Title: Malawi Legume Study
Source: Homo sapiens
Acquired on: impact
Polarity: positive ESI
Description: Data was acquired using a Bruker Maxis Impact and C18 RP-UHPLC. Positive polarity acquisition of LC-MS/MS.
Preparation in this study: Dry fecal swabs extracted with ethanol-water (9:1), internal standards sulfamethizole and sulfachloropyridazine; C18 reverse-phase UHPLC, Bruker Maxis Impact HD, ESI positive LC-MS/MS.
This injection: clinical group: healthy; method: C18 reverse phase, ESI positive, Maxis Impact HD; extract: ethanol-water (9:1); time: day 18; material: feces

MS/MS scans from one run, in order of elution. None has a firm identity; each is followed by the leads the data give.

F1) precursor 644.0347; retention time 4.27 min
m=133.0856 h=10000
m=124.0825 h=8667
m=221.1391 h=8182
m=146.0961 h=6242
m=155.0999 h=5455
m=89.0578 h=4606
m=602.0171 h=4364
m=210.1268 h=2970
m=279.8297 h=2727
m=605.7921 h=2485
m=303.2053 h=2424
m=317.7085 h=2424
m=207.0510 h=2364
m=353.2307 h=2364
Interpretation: Low-mass fragments fit 146.0961 C10H12N+.

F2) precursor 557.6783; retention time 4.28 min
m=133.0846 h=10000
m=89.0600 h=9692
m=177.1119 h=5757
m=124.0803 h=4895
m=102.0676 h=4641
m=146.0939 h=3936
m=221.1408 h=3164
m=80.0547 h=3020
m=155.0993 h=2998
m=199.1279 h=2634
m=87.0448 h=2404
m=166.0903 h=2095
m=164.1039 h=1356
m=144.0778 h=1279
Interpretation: Low-mass fragments fit 89.0600 C4H9O2+, 87.0448 C4H7O2+.

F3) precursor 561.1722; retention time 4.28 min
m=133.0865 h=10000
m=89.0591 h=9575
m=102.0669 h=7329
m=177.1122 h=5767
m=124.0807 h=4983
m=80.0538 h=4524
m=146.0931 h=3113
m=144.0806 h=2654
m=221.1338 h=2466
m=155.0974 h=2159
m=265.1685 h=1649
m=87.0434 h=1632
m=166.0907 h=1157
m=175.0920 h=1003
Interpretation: Low-mass fragments fit 144.0806 C10H10N+, 133.0865 C6H13O3+, 89.0591 C4H9O2+, 87.0434 C4H7O2+.

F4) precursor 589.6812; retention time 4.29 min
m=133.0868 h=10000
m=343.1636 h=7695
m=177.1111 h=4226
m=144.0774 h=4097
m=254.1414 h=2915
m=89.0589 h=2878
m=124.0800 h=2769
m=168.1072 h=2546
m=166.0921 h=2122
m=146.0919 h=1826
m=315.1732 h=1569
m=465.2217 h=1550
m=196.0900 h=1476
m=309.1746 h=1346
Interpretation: Low-mass fragments fit 146.0919 C5H12N3O2+, 89.0589 C4H9O2+.

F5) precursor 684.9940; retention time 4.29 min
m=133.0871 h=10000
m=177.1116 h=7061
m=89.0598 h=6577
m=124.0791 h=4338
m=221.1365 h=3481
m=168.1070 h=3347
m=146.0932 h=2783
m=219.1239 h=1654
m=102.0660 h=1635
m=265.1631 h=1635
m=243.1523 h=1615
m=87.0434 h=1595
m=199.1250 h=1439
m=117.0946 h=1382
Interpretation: Low-mass fragments fit 89.0598 C4H9O2+, 87.0434 C4H7O2+.

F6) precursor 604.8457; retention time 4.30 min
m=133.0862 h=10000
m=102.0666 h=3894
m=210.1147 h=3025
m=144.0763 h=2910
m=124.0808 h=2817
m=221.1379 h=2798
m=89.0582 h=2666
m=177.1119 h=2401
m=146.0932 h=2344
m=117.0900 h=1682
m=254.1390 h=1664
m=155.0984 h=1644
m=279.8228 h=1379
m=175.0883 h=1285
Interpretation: Low-mass fragments fit 144.0763 C5H10N3O2+, 133.0862 C6H13O3+.

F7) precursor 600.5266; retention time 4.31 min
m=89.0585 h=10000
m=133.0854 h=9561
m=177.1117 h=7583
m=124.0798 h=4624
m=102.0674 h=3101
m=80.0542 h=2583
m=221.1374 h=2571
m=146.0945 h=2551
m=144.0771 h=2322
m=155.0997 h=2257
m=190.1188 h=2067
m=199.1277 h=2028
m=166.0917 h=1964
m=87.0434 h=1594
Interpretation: Low-mass fragments fit 87.0434 C4H7O2+.

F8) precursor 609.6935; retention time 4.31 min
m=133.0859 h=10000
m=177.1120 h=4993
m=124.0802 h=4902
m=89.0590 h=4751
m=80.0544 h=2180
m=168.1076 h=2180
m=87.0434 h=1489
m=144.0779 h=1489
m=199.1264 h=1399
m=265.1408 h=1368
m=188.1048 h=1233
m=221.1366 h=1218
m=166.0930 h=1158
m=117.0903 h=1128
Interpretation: Low-mass fragments fit 89.0590 C4H9O2+, 87.0434 C4H7O2+.

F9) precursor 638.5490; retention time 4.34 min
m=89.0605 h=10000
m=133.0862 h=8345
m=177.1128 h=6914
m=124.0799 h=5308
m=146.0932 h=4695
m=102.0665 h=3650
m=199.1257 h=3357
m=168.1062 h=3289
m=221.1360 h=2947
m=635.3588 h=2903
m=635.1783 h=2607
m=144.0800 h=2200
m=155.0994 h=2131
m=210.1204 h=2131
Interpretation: Low-mass fragments fit 144.0800 C10H10N+, 133.0862 C6H13O3+, 89.0605 C4H9O2+.

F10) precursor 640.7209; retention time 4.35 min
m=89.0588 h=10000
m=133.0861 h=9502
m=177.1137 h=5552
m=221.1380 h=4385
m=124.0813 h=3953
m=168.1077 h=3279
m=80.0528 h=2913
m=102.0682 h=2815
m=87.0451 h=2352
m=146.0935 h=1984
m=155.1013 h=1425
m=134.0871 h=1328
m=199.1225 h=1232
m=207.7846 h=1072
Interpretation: Low-mass fragments fit 133.0861 C6H13O3+, 89.0588 C4H9O2+.

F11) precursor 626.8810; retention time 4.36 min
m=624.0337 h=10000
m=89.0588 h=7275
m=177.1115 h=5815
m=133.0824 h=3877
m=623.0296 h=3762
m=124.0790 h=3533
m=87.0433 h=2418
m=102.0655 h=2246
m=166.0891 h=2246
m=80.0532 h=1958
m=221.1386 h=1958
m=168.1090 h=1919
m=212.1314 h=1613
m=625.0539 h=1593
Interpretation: Low-mass fragments fit 102.0655 C3H8N3O+, 89.0588 C4H9O2+, 87.0433 C4H7O2+.

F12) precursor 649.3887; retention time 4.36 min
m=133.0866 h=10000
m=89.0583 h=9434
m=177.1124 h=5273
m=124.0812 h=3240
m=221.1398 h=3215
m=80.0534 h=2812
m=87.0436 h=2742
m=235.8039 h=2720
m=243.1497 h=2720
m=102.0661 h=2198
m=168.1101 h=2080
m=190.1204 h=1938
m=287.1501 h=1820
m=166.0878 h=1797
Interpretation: Low-mass fragments fit 133.0866 C6H13O3+, 87.0436 C4H7O2+.

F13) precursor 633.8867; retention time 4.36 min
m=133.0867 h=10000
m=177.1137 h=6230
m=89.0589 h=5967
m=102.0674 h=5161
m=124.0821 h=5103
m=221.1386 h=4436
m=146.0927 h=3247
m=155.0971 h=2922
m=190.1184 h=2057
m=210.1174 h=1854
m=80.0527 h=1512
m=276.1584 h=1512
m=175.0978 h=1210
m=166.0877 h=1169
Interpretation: Low-mass fragments fit 133.0867 C6H13O3+, 89.0589 C4H9O2+.

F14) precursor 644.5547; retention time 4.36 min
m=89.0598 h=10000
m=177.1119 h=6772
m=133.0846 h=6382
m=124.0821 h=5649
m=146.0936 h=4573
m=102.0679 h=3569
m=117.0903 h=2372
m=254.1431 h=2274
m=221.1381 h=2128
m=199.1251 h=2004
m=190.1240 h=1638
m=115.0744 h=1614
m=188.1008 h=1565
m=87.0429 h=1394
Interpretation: Low-mass fragments fit 89.0598 C4H9O2+, 87.0429 C4H7O2+.

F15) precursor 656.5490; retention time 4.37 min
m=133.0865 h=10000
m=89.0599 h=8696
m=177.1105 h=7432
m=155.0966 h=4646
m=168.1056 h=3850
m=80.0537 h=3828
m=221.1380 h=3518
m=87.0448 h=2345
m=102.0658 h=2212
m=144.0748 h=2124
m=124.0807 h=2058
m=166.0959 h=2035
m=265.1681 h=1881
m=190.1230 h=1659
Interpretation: Low-mass fragments fit 133.0865 C6H13O3+, 102.0658 C3H8N3O+, 89.0599 C4H9O2+, 87.0448 C4H7O2+.

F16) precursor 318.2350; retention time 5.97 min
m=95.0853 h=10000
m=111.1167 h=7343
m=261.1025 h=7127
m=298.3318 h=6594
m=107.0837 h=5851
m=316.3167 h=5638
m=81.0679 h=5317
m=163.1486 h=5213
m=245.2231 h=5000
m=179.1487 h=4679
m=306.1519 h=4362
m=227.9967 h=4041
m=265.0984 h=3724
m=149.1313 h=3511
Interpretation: Low-mass fragments fit 111.1167 C8H15+, 95.0853 C7H11+.

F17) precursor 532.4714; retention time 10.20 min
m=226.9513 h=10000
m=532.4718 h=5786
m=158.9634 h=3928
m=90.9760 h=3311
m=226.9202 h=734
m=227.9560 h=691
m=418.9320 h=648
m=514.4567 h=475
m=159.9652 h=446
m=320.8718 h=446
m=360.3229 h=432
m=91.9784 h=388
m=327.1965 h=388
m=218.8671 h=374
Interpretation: Tentative composition C34H62NO3+. This scan alone may not settle the call. Much of the strong signal is not assigned to this ion.
